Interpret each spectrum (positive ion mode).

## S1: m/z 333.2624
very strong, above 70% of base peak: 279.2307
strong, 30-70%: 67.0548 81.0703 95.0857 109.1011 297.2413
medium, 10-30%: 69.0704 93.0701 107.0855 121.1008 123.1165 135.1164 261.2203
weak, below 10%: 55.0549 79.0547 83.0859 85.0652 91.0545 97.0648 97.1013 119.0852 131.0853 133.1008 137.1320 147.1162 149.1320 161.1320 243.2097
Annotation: Ion C18H37O5+, likely [M+H]+ of C18H36O5; structure open. Confidence 0.93. Retention 169 s.

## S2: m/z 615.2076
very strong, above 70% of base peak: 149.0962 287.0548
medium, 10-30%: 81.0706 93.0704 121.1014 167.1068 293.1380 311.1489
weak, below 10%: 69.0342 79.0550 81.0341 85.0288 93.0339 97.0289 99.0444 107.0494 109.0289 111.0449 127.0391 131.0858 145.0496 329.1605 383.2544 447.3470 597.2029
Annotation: [M+H]+ of C31H34O13; a weak lead is CC(C)(O)C1CC=C(C(=O)OCC2OC(Oc3c(-c4ccc(O)cc4)oc4cc(O)cc(O)c4c3=O)C(O)C(O)C2O)CC1 or something close to it. Confidence 0.64. Retention 169 s.
Ranked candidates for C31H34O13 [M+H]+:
CC(C)(O)C1CC=C(C(=O)OCC2OC(Oc3c(-c4ccc(O)cc4)oc4cc(O)cc(O)c4c3=O)C(O)C(O)C2O)CC1: 64%
not listed: 36%

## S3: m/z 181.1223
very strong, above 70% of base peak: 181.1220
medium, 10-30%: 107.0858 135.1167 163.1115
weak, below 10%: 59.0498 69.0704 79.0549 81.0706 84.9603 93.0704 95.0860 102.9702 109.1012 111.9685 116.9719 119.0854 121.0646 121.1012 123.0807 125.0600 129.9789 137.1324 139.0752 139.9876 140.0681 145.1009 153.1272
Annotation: Peaks explained: 163.1115 C11H15O+, 135.1167 C10H15+, 121.1012 C9H13+, 107.0858 C8H11+. [M+H]+ of C11H16O2, probably Dihydroactinidiolide, CC1(C)CCCC2(C)OC(=O)C=C12. Confidence 0.83. Retention 174 s.
Ranked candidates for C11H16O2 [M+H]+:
Dihydroactinidiolide, CC1(C)CCCC2(C)OC(=O)C=C12: 83%
not listed: 17%

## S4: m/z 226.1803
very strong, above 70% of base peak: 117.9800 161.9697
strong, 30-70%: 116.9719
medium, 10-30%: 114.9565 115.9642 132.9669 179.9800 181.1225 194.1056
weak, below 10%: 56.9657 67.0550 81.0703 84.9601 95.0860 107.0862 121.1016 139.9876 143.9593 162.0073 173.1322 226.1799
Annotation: Ion formula probably C13H24NO2+. A better scan would help confirm this. Much of the strong signal is not assigned to this ion. Retention 175 s.

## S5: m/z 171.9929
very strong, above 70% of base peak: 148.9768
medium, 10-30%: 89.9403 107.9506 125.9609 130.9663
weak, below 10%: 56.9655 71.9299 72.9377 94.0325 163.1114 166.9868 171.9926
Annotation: Likely inorganic or metal-containing ion. Confidence 0.80. Retention 176 s.

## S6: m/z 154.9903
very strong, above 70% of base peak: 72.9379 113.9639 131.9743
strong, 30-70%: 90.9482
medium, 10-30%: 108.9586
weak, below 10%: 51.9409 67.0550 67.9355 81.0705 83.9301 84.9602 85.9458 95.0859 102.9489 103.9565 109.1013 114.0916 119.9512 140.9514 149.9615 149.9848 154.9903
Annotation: Likely inorganic or metal-containing ion. Confidence 0.80. Retention 178 s.

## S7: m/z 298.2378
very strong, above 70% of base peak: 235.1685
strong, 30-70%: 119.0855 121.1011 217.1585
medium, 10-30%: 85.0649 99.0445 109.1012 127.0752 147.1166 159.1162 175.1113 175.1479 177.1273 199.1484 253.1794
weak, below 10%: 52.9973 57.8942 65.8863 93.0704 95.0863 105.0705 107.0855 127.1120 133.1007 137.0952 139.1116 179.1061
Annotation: Ion C17H32NO3+, likely [M+NH4]+ of C17H28O3; structure open. Confidence 0.93. Retention 179 s.

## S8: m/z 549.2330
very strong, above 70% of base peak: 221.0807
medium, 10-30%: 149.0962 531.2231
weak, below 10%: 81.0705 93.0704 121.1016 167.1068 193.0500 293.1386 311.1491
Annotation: [M+H]+ of C28H36O11; a weak lead is CC(C)c1cc(=O)c2c(O)cc(OC3OC(COC(=O)C4=CCC(C(C)(C)O)CC4)C(O)C(O)C3O)cc2o1 or something close to it. Confidence 0.65. Retention 179 s.
Ranked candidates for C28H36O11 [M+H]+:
CC(C)c1cc(=O)c2c(O)cc(OC3OC(COC(=O)C4=CCC(C(C)(C)O)CC4)C(O)C(O)C3O)cc2o1: 65%
not listed: 35%

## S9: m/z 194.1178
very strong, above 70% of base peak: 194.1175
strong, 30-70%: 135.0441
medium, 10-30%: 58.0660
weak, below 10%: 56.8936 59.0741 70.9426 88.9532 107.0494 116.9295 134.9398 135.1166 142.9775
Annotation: Ion C11H16NO2+, likely [M]+ of C11H16NO2; structure open. Confidence 0.88. Retention 183 s.
Ranked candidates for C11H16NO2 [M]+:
(4-carboxyphenyl)methyl-trimethylazanium, C[N+](C)(C)Cc1ccc(C(=O)O)cc1: 57%
(3-carboxyphenyl)methyl-trimethylazanium, C[N+](C)(C)Cc1cccc(C(=O)O)c1: 6%
not listed: 37%

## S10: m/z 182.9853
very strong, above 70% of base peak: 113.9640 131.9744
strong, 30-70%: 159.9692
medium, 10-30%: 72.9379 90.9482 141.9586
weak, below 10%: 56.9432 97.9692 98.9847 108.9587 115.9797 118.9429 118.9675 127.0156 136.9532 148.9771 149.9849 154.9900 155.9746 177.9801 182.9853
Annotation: Likely inorganic or metal-containing ion. Confidence 0.80. Retention 184 s.

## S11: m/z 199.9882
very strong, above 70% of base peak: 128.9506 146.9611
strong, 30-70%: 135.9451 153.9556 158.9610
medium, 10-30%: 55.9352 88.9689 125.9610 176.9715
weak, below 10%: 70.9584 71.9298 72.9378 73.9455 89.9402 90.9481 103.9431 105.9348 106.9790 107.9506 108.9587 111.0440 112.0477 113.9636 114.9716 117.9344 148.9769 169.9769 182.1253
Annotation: Likely inorganic or metal-containing ion. Confidence 0.80. Retention 186 s.

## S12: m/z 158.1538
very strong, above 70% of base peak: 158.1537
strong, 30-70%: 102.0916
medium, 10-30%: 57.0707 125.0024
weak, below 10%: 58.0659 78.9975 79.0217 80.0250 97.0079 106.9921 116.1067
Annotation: Ion C9H20NO+, likely [M+H]+ of C9H19NO; structure open. Confidence 0.83. Retention 186 s.

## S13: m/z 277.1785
very strong, above 70% of base peak: 277.1777
medium, 10-30%: 175.1118 217.1583
weak, below 10%: 69.0706 81.0704 95.0861 97.0653 107.0859 119.0857 121.1014 157.1001 163.1111 217.1220 253.8807 259.1678
Annotation: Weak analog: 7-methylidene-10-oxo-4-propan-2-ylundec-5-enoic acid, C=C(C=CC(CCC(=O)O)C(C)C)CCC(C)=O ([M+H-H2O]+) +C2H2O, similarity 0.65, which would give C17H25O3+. Neutral losses: H2O to 259.1678, C2H4O2 to 217.1583. Fragments with one fitting formula: 121.1014 C9H13+, 119.0857 C9H11+, 97.0653 C6H9O+, 95.0861 C7H11+, 69.0706 C5H9+. Retention 194 s.

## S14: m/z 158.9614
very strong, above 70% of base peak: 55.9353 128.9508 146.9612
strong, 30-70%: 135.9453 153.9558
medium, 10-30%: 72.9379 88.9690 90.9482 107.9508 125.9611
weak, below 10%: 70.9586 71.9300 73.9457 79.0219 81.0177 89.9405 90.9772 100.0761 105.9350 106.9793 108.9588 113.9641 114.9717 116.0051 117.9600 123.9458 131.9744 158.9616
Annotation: Likely inorganic or metal-containing ion. Confidence 0.80. Retention 204 s.

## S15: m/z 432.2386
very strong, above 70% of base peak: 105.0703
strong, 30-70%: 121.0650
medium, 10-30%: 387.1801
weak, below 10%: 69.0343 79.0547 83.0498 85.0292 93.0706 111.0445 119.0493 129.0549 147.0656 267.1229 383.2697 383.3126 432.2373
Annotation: Ion formula probably C24H34NO6+. Confidence 0.85. Retention 210 s.

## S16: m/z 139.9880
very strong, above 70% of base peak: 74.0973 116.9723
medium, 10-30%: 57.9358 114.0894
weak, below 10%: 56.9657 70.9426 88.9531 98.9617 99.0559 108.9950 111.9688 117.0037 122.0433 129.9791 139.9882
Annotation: Likely inorganic or metal-containing ion. A better scan would help confirm this. Confidence 0.78. Retention 213 s.

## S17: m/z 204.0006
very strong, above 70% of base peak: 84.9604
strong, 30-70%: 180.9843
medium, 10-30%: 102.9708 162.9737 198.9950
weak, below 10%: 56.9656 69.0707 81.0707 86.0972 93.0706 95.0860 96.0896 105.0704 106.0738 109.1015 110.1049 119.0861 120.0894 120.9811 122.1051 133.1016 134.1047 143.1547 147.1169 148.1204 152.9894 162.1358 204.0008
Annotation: Likely inorganic or metal-containing ion. Confidence 0.80. Retention 213 s.

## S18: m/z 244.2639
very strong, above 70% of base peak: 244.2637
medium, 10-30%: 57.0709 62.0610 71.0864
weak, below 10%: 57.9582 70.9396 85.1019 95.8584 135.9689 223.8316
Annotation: Ion formula probably C15H34NO+. The call may need more than this one scan. Confidence 0.65. Retention 214 s.
Ranked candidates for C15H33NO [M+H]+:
2-(tridecan-2-ylamino)ethanol, CCCCCCCCCCCC(C)NCCO: 10%
not listed: 90%

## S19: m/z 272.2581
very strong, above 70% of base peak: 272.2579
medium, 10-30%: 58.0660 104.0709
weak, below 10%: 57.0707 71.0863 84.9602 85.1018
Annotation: Fragments: 104.0709 C4H10NO2+, 71.0863 C5H11+, 58.0660 C3H8N+, 57.0707 C4H9+. Likely 2-(Dodecyldimethylammonio)acetate, CCCCCCCCCCCC[N+](C)(C)CC(=O)[O-] or a close isomer (C16H33NO2, [M+H]+). Confidence 0.82. Retention 217 s.
Ranked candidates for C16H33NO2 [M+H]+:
2-(Dodecyldimethylammonio)acetate, CCCCCCCCCCCC[N+](C)(C)CC(=O)[O-]: 82%
not listed: 18%

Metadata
Source: Eucalyptus camaldulensis
Instrument: Q Exactive
Extract: ethyl acetate (100%)
Material: leaves
Method: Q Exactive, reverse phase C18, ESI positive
Dataset: sdiv ecometabolomics toydataset
